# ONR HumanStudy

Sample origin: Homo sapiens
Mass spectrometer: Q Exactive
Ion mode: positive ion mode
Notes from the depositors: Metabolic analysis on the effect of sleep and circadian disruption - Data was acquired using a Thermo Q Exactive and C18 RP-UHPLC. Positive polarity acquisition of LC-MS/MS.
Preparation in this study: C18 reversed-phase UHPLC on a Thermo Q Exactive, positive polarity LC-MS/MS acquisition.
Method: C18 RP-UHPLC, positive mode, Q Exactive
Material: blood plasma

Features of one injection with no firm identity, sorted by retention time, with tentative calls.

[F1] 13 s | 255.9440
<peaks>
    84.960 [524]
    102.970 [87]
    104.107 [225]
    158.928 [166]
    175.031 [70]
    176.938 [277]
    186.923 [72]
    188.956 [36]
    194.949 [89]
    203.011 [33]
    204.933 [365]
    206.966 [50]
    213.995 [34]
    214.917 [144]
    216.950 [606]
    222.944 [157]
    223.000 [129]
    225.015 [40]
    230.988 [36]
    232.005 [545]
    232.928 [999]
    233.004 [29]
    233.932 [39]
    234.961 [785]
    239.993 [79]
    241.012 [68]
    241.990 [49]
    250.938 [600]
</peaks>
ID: Reads as inorganic or metal-containing ion.

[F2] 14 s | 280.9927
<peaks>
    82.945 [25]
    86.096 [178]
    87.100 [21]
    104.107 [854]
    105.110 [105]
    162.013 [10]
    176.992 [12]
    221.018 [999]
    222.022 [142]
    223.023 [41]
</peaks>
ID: Reads as inorganic or metal-containing ion. A better scan would help confirm this.

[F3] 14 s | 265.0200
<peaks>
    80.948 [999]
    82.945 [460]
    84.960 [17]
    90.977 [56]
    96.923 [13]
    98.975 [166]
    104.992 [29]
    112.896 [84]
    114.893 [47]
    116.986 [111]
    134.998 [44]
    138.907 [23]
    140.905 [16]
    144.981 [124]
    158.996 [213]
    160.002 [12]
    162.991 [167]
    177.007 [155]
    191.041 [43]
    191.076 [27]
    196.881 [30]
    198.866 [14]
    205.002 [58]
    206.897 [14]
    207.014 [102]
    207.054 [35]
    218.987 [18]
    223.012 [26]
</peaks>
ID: Reads as iron adduct ion (FeC3H14N4O5Na+).

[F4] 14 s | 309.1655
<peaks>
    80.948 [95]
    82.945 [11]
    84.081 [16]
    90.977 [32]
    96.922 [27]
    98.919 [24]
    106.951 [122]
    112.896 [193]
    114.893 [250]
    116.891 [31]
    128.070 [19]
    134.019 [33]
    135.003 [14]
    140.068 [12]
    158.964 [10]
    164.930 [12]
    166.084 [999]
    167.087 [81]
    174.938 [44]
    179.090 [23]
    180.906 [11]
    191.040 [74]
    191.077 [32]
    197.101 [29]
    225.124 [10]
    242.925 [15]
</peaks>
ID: Likely fructosyl-lysine, NC(CCCCNCC(=O)C(O)C(O)C(O)CO)C(=O)O or a close isomer (C12H24N2O7, [M+H]+). A better scan would help confirm this.
Candidates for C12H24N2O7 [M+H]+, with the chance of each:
  fructosyl-lysine, NC(CCCCNCC(=O)C(O)C(O)C(O)CO)C(=O)O: 43%
  NC(CCCCNC1(CO)OC(CO)C(O)C1O)C(=O)O: 5%
  NC(CCCCNCC1(O)OCC(O)C(O)C1O)C(=O)O: 4%
  NCCCCC(NCC1(O)OC(CO)C(O)C1O)C(=O)O: 3%
  NCCCCC(NCC(=O)C(O)C(O)C(O)CO)C(=O)O: 3%
  something else: 42%

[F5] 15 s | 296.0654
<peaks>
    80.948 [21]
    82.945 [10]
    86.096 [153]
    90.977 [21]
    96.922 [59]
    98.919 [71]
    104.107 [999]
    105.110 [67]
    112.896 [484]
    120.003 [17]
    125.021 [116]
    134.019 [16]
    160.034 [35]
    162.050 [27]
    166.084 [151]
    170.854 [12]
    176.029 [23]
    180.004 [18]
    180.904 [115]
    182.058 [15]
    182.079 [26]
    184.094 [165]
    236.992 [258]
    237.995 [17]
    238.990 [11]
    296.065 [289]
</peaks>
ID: Tentative composition C8H20KNO6P+. This ion alone may not settle the call.
Annotated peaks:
  m/z 86.096 C5H12N+
  m/z 104.107 C5H14NO+
  m/z 236.992 C5H11KO6P+ loss of C3H9N
  m/z 296.065 precursor

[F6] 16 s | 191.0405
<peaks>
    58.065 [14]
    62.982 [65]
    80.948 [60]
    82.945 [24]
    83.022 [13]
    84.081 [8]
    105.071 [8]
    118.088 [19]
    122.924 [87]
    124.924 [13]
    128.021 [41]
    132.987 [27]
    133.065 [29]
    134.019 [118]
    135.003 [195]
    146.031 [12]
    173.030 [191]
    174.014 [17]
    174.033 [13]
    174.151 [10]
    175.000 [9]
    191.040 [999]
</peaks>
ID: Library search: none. No confident formula. Mass differences fit H2O to 173.030.

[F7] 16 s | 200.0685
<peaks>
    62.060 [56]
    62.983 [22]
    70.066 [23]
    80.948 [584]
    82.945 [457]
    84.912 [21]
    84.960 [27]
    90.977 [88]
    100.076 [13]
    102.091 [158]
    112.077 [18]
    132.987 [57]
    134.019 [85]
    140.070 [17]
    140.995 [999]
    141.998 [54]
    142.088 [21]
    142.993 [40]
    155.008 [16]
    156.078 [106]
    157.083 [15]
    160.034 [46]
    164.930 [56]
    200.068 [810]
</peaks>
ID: Ion C7H15KNO3+, likely [M+K]+ of C7H15NO3; structure open. This ion alone may not settle the call.
Annotated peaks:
  m/z 62.060 C2H8NO+
  m/z 102.091 C5H12NO+ loss of C2H3KO2
  m/z 140.995 C4H6KO3+ loss of C3H9N
  m/z 156.078 C6H15KNO+ loss of CO2
  m/z 200.068 precursor

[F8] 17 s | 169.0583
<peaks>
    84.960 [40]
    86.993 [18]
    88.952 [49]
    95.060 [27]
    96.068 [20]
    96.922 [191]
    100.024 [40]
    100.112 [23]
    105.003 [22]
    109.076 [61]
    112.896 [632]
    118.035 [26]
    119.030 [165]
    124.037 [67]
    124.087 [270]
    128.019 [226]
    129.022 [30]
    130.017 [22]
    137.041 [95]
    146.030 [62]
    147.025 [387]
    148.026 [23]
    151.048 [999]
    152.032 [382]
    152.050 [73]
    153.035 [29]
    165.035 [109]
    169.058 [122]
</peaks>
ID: Tentatively Glutamine, NC(=O)CCC(N)C(=O)O (C5H10N2O3, [M+Na]+).

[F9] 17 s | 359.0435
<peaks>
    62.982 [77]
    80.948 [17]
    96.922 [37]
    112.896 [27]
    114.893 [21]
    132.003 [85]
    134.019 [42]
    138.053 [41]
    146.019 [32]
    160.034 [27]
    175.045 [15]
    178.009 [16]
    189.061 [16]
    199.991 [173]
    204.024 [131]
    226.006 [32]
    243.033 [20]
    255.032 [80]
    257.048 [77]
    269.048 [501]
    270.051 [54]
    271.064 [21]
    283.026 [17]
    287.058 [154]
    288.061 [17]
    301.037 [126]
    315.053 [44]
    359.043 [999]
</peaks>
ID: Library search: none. Formula candidates: C15H11N4O5S+ (score 0.21, explains 86%).

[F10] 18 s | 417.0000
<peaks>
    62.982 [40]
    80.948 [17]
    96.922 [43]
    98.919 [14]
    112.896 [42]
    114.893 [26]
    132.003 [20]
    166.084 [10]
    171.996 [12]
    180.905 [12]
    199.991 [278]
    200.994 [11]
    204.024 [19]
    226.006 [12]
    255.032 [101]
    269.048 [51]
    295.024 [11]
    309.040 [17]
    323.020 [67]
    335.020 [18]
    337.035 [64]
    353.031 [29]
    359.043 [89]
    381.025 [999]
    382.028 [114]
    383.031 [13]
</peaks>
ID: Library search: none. Formula candidates: C19H15BrClN2O2+ (score 0.30, explains 66%). Mass differences fit HCl to 381.025.

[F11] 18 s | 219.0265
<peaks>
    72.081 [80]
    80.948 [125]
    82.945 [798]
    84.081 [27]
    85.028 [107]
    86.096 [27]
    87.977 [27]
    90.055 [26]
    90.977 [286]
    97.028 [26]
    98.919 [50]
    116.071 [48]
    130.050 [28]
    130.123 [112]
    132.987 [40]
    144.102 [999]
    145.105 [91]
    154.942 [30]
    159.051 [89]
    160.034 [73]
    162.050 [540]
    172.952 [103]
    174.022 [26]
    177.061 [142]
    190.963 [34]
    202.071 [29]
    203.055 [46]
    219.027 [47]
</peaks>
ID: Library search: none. No confident formula. By mass alone: 85.028 C4H5O2+.

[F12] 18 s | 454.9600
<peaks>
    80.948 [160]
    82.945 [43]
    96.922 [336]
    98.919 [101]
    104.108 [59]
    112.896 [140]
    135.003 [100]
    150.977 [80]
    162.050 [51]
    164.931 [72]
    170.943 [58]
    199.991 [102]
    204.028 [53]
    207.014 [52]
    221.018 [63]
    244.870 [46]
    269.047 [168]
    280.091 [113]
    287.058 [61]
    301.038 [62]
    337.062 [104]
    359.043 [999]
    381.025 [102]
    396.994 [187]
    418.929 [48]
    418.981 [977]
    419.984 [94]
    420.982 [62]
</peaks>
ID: Reads as inorganic or metal-containing ion. A better scan would help confirm this.

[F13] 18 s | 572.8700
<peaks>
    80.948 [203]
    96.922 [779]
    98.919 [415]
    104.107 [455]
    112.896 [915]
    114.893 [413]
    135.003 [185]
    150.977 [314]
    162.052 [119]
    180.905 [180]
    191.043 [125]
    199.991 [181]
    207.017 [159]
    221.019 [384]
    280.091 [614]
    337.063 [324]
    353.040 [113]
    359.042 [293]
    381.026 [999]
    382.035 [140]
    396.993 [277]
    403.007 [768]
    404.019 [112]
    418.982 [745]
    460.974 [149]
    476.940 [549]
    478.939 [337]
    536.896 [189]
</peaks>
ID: Reads as inorganic or metal-containing ion.

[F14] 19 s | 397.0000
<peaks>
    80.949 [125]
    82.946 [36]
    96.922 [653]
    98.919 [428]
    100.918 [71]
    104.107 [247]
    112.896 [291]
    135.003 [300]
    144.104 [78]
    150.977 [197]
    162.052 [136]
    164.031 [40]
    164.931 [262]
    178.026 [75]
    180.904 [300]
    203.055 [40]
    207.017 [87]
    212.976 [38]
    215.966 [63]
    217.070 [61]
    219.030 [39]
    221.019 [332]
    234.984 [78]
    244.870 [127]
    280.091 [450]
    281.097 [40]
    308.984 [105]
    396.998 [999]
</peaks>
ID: Reads as inorganic or metal-containing ion. A better scan would help confirm this.

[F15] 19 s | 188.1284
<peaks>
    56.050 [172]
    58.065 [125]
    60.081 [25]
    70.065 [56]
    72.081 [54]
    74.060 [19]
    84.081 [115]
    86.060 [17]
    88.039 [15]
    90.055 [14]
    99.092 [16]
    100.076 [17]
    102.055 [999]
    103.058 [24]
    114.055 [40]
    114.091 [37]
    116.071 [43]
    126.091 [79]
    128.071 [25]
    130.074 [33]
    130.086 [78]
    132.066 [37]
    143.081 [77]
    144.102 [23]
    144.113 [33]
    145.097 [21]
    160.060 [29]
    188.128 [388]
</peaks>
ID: Ion C9H18NO3+, likely [M+H]+ of C9H17NO3; structure open.
Annotated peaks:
  m/z 56.050 C3H6N+
  m/z 58.065 C3H8N+
  m/z 70.065 C4H8N+
  m/z 72.081 C4H10N+
  m/z 84.081 C5H10N+
  m/z 102.055 C4H8NO2+ loss of C5H10O
  m/z 116.071 C5H10NO2+ loss of C4H8O
  m/z 126.091 C7H12NO+ loss of C2H6O2
  m/z 130.086 C6H12NO2+ loss of C3H6O
  m/z 188.128 precursor

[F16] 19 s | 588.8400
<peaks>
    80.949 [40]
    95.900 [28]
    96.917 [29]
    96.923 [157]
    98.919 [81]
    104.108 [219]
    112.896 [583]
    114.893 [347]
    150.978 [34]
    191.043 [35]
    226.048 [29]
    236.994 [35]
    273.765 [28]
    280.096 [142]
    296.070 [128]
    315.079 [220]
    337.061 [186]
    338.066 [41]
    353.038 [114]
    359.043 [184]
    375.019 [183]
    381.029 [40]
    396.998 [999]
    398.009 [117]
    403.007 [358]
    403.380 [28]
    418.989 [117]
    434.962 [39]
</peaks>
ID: Reads as inorganic or metal-containing ion. A better scan would help confirm this.

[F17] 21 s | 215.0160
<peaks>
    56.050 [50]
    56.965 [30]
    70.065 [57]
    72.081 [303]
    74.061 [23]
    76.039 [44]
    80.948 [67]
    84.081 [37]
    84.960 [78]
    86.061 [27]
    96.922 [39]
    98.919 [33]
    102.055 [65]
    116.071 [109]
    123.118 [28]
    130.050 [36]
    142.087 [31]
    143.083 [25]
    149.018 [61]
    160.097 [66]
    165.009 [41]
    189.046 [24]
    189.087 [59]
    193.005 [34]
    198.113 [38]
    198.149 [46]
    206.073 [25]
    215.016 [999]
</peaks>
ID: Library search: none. No confident formula.

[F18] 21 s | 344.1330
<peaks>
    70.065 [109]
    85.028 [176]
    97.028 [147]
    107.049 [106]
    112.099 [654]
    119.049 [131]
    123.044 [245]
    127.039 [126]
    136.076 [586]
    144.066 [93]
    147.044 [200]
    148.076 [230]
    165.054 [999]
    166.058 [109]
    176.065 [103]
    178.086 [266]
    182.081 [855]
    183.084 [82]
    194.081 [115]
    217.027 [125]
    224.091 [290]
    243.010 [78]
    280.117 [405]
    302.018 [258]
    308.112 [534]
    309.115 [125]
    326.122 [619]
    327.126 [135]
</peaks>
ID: Likely N-Fructosyl tyrosine, O=C(O)C(Cc1ccc(O)cc1)NCC1(O)OC(CO)C(O)C1O or a close isomer (C15H21NO8, [M+H]+). A better scan would help confirm this.
Candidates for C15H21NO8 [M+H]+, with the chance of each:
  N-Fructosyl tyrosine, O=C(O)C(Cc1ccc(O)cc1)NCC1(O)OC(CO)C(O)C1O: 22%
  N-(1-deoxy-fructopyranos-1-yl)-tyrosine betaine, O=C(O)C(Cc1ccc(O)cc1)NCC1(O)OCC(O)C(O)C1O: 12%
  O=C(O)C(Cc1ccc(O)cc1)NCC(=O)C(O)C(O)C(O)CO: 3%
  something else: 63%
Annotated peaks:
  m/z 70.065 C4H8N+
  m/z 85.028 C4H5O2+
  m/z 97.028 C5H5O2+
  m/z 107.049 C7H7O+
  m/z 119.049 C8H7O+
  m/z 123.044 C7H7O2+
  m/z 127.039 C6H7O3+
  m/z 136.076 C8H10NO+
  m/z 144.066 C6H10NO3+
  m/z 147.044 C9H7O2+
  m/z 148.076 C9H10NO+
  m/z 165.054 C9H9O3+
  m/z 178.086 C10H12NO2+
  m/z 182.081 C9H12NO3+
  m/z 194.081 C10H12NO3+
  m/z 224.091 C11H14NO4+
  m/z 280.117 C14H18NO5+ loss of CH2O2 + H2O
  m/z 308.112 C15H18NO6+ loss of 2 H2O
  m/z 326.122 C15H20NO7+ loss of H2O

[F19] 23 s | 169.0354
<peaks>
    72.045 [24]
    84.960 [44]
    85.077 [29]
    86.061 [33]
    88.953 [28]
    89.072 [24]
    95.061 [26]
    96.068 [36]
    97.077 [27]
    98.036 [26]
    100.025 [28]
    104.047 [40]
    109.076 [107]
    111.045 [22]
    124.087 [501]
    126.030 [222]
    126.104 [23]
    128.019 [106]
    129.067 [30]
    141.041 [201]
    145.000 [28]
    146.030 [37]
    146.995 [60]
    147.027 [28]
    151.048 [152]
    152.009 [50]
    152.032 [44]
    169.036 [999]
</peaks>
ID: Ion formula C5H5N4O3+; adduct and structure open.
